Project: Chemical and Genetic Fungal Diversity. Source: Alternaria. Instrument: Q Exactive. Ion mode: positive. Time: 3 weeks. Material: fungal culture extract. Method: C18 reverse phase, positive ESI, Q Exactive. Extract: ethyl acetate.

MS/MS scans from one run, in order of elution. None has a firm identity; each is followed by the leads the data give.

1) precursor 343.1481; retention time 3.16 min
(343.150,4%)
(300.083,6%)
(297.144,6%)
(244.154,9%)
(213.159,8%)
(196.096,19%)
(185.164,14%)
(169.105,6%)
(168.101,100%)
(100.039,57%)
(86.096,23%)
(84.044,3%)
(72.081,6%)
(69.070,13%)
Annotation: Tentative composition C15H23N2O7+. This spectrum alone may not be enough to confirm it.

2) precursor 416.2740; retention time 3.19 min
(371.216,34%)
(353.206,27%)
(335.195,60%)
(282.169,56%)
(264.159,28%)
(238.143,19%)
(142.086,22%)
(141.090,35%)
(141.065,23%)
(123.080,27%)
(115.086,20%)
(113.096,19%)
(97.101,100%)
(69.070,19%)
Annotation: Tentative formulas, best first: C20H38N3O6+ (score 0.51, explains 95%). The first would be C20H37N3O6 as [M+H]+. Precursor loses C2H7N to 371.216. Low-mass fragments fit 141.090 C8H13O2+, 123.080 C8H11O+, 97.101 C7H13+.

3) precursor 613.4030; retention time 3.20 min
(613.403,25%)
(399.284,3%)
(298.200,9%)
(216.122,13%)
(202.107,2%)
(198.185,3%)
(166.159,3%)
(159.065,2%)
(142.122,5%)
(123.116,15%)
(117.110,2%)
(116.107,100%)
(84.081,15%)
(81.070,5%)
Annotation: Peaks explained: 123.116 C9H15+, 116.107 C6H14NO+. Tentative composition C32H57N2O9+.

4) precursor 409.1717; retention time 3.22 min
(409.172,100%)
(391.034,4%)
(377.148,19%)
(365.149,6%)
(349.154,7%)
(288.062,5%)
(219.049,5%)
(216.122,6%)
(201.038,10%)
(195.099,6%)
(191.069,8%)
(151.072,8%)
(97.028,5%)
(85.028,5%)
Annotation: Tentative composition C18H30KN2O6+. This ion alone may not settle the call.

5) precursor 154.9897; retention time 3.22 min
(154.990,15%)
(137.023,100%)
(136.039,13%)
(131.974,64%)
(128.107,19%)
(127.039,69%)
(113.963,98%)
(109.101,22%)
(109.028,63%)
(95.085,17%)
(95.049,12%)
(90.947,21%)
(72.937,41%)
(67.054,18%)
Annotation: Probably not a sample metabolite as such: iron adduct ion, FeC4H7N2O+.

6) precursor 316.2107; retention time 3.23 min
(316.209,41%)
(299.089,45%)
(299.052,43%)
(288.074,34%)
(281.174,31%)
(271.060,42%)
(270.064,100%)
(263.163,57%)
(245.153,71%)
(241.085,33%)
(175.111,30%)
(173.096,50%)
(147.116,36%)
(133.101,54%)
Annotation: Main product ions: 263.163 C16H23O3+, 245.153 C16H21O2+. Composition C16H30NO5+; not identified further.

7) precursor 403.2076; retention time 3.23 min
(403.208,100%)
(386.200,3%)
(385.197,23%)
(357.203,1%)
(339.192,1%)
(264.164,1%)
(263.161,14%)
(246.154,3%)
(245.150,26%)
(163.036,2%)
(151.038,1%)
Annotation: Ion C21H32NaO6+, likely [M+Na]+ of C21H32O6; structure open.

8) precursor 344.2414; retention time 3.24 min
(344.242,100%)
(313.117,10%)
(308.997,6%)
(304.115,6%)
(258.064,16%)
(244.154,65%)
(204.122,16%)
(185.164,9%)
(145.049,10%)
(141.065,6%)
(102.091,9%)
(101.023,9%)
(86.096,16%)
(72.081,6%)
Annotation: Ion C18H34NO5+, likely [M+H]+ of C18H33NO5; structure open. This scan alone may not settle the call.

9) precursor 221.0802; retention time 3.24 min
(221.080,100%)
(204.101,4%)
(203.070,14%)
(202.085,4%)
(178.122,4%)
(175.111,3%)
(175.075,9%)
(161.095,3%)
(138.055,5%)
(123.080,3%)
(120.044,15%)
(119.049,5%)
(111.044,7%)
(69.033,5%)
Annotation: Composition C12H13O4+; not identified further.

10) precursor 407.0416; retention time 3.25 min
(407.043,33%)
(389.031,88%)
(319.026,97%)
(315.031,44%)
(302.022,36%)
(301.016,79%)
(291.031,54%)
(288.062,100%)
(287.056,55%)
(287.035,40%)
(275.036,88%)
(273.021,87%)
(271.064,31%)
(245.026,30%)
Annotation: Tentative composition C18H15O9S+.

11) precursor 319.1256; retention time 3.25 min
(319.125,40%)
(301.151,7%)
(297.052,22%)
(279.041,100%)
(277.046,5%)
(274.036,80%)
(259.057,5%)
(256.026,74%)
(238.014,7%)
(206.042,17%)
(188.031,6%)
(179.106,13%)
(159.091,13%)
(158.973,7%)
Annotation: Main product ions: 206.042 C8H9NNaO4+, 179.106 C11H15O2+. Ion C14H20N2NaO5+, likely [M+Na]+ of C14H20N2O5; structure open. Some main peaks are unassigned, so the spectrum may be mixed.

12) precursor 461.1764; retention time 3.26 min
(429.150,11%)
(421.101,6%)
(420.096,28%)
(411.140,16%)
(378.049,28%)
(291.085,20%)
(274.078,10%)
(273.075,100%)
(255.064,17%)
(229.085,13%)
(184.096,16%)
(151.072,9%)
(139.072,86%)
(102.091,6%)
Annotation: Precursor loses CH4O to 429.150. Low-mass fragments fit 102.091 C5H12NO+.

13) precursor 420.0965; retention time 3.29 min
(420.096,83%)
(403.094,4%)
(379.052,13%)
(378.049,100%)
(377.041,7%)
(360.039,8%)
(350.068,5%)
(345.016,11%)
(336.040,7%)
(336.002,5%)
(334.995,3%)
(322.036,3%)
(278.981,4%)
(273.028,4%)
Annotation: Probably not a sample metabolite as such: iron adduct ion, FeC18H24N2O6+.

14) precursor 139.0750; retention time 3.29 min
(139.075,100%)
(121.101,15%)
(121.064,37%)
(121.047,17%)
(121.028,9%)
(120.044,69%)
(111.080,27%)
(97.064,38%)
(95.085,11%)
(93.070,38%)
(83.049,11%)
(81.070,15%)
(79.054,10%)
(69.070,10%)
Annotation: Composition C8H11O2+; not identified further.

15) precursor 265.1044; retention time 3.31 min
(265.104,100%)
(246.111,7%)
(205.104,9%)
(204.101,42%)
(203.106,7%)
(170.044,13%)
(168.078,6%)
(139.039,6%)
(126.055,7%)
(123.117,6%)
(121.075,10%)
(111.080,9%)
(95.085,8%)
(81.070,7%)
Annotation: Low-mass fragments fit 121.075 C7H9N2+, 111.080 C7H11O+, 95.085 C7H11+.

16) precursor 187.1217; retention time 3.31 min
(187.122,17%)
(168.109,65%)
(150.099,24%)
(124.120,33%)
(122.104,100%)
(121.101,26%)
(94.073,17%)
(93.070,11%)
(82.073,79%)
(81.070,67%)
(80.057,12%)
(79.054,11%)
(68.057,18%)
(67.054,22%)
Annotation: Low-mass fragments fit 93.070 C7H9+, 81.070 C6H9+, 67.054 C5H7+.

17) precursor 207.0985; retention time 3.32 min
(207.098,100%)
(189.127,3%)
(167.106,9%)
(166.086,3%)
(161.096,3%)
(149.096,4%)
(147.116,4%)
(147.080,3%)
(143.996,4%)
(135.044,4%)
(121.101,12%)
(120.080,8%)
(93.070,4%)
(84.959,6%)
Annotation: Low-mass fragments fit 93.070 C7H9+.

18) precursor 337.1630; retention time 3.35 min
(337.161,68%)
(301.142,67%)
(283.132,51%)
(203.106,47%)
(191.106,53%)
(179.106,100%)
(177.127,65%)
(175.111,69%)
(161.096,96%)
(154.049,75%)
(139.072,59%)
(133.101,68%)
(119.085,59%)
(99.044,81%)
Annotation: Precursor loses 2 H2O to 301.142, 3 H2O to 283.132, C6H10O4 to 191.106, C6H10O5 to 175.111. Low-mass fragments fit 133.101 C10H13+, 119.085 C9H11+, 99.044 C5H7O2+.

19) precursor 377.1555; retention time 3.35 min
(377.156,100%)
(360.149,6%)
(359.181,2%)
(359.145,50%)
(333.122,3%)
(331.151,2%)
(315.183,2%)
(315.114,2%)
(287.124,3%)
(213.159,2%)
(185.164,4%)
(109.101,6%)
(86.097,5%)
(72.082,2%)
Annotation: Ion C18H26NaO7+, likely [M+Na]+ of C18H26O7; structure open.

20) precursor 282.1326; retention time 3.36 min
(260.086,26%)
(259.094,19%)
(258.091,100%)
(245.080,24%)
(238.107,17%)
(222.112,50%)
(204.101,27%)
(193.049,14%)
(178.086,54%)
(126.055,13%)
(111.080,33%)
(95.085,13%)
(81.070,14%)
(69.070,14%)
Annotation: Main product ions: 222.112 C12H16NO3+, 178.086 C10H12NO2+. Ion C14H20NO5+, likely [M+H]+ of C14H19NO5; structure open.

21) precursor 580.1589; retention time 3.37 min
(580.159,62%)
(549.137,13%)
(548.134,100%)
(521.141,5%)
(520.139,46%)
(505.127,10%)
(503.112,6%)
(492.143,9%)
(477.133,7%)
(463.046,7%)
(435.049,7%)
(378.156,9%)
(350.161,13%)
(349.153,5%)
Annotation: Precursor loses CH4O to 548.134, C2H4O2 to 520.139.

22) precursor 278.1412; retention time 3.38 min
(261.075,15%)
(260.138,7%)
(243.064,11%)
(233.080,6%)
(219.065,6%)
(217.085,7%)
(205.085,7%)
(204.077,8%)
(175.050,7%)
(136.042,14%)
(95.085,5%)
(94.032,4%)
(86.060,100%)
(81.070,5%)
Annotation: Tentative formulas, best first: C12H24NO4S+ (score 0.17, explains 42%). Low-mass fragments fit 86.060 C4H8NO+, 81.070 C6H9+.

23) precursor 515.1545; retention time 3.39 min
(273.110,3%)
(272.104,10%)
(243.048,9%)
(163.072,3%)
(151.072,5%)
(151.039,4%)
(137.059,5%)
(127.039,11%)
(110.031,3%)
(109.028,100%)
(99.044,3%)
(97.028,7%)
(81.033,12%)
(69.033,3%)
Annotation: Low-mass fragments fit 127.039 C6H7O3+, 109.028 C6H5O2+, 81.033 C5H5O+.

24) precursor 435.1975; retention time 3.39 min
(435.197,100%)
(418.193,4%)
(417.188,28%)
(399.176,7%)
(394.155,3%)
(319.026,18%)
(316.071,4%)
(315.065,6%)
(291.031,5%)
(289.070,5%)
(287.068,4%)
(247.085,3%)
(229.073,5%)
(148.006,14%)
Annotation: Tentative composition C21H32NaO8+.

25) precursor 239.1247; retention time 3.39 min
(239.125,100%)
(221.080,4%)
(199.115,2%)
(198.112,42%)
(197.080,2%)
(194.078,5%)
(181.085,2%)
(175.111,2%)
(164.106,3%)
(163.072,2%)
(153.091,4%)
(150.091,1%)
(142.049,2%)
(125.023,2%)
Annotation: Tentative composition C11H20NaO4+. This spectrum alone may not be enough to confirm it.

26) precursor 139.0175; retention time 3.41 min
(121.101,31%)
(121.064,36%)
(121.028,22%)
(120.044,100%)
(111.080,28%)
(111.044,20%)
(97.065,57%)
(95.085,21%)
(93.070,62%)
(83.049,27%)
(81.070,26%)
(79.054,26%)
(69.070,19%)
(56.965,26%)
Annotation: No annotation.

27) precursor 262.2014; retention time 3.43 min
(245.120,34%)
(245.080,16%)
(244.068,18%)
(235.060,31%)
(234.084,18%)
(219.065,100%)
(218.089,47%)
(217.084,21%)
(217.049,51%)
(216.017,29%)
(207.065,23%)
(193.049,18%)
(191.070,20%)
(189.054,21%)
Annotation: Tentative composition C13H28NO4+. This scan alone may not settle the call. Some main peaks are unassigned, so the spectrum may be mixed.

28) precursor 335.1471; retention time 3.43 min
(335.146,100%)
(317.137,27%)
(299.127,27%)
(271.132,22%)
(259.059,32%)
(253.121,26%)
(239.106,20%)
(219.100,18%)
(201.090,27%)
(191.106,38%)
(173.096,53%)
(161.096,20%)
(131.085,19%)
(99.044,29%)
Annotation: Tentative composition C18H23O6+.

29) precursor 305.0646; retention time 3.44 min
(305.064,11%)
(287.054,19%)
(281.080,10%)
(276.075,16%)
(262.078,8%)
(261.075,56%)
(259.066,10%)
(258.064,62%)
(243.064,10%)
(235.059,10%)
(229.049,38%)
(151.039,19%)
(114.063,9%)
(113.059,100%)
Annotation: Main product ions: 287.054 C15H11O6+, 261.075 C14H13O5+, 243.064 C14H11O4+, 235.059 C12H11O5+, 229.049 C13H9O4+, 151.039 C8H7O3+. Ion C15H13O7+, likely [M+H]+ of C15H12O7; structure open.
